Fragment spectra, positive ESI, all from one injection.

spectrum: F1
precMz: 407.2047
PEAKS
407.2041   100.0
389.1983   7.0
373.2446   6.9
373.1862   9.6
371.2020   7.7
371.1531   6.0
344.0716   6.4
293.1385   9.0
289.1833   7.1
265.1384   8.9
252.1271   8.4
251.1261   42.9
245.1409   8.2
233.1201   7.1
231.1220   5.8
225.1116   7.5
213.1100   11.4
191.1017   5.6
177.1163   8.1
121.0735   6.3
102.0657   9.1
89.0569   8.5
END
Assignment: Tentative composition C20H32NaO7+. This spectrum alone may not be enough to confirm it. Retention 3.7 min.

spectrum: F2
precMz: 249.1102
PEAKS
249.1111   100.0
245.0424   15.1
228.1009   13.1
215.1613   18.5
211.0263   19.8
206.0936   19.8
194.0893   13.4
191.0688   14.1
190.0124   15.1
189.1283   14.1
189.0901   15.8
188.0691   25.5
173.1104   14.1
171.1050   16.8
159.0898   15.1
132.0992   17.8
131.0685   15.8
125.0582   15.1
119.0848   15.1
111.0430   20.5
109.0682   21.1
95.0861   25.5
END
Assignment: Tentative composition C12H18NaO4+. Retention 3.8 min.

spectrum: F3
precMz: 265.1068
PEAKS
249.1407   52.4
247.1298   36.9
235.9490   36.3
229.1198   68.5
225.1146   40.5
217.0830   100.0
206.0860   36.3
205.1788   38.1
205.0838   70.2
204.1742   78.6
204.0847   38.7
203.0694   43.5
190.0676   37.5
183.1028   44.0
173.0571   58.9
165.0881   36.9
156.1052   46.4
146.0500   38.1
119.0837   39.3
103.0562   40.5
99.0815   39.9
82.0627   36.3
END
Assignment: Tentative composition C14H17O5+. A better scan would help confirm this. Much of the strong signal is not assigned to this ion. Retention 3.8 min.

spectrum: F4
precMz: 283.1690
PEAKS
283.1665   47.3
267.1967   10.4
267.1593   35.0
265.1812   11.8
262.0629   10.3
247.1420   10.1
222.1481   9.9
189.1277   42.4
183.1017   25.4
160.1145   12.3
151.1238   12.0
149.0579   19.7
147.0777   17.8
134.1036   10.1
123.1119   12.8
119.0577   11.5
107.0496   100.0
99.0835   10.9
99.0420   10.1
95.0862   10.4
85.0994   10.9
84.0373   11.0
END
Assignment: Tentative composition C19H23O2+. A better scan would help confirm this. Retention 3.8 min.

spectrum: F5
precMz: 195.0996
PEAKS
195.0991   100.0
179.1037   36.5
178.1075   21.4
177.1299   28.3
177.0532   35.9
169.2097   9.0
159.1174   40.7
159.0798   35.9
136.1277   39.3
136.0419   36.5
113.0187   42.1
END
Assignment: Tentative composition C9H16NaO3+. A better scan would help confirm this. Retention 3.8 min.

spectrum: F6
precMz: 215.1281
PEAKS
215.1281   55.8 (C11H19O4+ precursor)
198.1201   11.9
197.1159   16.7
181.1215   13.0
179.1086   17.2
169.1224   84.5 (C10H17O2+ (CH2O2 lost))
161.1322   16.0
154.0852   10.7
152.1158   13.5
151.1115   100.0 (C10H15O+ (CH2O2 + H2O lost))
144.0892   11.8
133.1339   11.4
133.1009   87.4 (C10H13+ (CH6O4 lost))
127.0711   11.6
123.0854   14.5
109.1018   56.6 (C8H13+)
107.0838   16.9
105.0720   16.7
99.0795   13.5 (C6H11O+)
91.0534   11.9 (C7H7+)
85.0663   15.4
81.0699   23.7 (C6H9+)
END
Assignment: Likely formula C11H18O4 ([M+H]+, ion C11H19O4+). Retention 3.8 min.

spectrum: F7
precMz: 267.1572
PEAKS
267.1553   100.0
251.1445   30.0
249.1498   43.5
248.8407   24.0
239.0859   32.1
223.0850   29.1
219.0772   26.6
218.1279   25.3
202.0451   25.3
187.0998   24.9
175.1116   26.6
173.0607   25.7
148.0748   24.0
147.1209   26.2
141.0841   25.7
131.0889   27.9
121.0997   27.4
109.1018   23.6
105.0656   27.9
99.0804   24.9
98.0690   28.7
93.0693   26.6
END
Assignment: Tentative composition C13H24NaO4+. A better scan would help confirm this. Much of the strong signal is not assigned to this ion. Retention 3.9 min.

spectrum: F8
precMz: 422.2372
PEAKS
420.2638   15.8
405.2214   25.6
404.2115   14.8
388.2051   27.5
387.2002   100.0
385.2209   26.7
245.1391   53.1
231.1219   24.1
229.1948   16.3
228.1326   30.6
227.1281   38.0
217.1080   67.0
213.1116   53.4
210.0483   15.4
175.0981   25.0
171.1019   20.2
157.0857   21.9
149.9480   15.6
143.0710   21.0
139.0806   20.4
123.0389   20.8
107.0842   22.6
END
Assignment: Precursor loses H2O + NH3 to 387.2002. Low-mass fragments fit 171.1019 C9H15O3+, 143.0710 C7H11O3+. No formula scored well. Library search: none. Retention 3.9 min.

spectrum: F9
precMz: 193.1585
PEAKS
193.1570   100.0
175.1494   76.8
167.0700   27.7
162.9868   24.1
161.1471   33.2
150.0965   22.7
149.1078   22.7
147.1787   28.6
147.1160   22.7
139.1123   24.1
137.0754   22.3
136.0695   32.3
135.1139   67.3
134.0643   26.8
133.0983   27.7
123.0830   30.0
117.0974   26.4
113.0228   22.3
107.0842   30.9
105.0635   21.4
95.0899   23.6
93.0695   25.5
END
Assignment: Precursor loses C2H6O to 147.1160. Low-mass fragments fit 147.1160 C11H15+, 139.1123 C9H15O+, 93.0695 C7H9+. No formula scored well. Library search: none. Retention 4.0 min.

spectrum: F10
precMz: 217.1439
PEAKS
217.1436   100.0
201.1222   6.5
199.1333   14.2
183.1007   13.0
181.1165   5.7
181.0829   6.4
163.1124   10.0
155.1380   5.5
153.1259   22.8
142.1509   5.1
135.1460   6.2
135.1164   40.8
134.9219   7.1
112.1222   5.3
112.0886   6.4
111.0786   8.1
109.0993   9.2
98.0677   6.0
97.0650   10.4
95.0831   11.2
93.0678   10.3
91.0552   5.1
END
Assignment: Ion formula C11H21O4+; adduct and structure open. Retention 4.0 min.

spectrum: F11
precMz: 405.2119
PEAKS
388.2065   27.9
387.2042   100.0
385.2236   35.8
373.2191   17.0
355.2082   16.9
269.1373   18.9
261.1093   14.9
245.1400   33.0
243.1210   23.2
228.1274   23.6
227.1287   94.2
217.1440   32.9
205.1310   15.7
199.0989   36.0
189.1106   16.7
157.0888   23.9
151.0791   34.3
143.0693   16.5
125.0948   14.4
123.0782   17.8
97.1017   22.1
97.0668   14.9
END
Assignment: Ion formula C19H33O9+; adduct and structure open. A better scan would help confirm this. Retention 4.0 min.

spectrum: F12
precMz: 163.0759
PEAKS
163.0766   100.0 (C10H11O2+ precursor)
145.1031   3.2
141.0464   2.8
132.1654   2.9
131.0503   3.4
123.1141   3.9
106.0357   6.0
105.0329   88.8 (C7H5O+ (C3H6O lost))
104.9979   2.9
104.9842   3.0
101.0561   2.4
98.9549   2.8
79.0193   2.9
77.0422   3.2
END
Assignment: Ion formula C10H11O2+; adduct and structure open. A better scan would help confirm this. Retention 4.0 min.
Chance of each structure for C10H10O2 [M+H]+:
  Allyl benzoate, C=CCOC(=O)c1ccccc1 (0.12)
  1-(7-methoxycyclohepta-1,3,4,6-tetraen-1-yl)ethanone, COC1=CC=C=CC=C1C(C)=O (0.08)
  Benzoylacetone, CC(=O)CC(=O)c1ccccc1 (0.08)
  1-hexa-1,3,5-triynoxybutan-2-ol, C#CC#CC#COCC(O)CC (0.04)
  [6-(2-methoxyethenyl)cyclohexa-2,4-dien-1-ylidene]methanone, COC=CC1C=CC=CC1=C=O (0.03)
  none of these (0.65)

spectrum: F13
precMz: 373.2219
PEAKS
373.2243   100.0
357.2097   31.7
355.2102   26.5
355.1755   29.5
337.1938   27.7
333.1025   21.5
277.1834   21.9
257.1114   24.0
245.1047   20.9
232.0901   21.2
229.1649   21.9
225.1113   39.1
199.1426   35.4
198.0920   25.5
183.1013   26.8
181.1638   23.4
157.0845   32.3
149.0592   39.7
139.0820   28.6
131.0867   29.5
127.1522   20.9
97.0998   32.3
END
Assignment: Tentative composition C19H33O7+. This ion alone may not settle the call. Much of the strong signal is not assigned to this ion. Retention 4.0 min.

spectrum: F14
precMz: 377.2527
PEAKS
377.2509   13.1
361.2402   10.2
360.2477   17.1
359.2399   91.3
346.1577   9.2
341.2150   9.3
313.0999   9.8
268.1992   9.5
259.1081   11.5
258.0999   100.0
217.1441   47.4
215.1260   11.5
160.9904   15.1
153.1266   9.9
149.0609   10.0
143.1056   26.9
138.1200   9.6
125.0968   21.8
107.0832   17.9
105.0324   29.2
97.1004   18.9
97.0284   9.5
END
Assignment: Ion formula C19H37O7+; adduct and structure open. A better scan would help confirm this. Retention 4.1 min.

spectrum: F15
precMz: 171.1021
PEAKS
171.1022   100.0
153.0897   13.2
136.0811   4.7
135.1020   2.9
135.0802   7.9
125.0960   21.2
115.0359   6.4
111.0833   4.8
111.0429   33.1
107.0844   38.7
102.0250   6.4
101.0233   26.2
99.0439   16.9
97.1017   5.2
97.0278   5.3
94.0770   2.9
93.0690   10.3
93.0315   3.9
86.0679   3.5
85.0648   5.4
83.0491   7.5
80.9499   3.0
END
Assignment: Likely formula C9H14O3 ([M+H]+, ion C9H15O3+). Retention 4.1 min.

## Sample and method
Source: Homo sapiens
MS platform: maXis
Preparation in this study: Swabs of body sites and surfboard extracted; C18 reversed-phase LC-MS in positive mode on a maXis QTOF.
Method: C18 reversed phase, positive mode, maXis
Material: skin swab: Nose
Dataset: Surferbiome Ireland
Tags: surfer, american gut
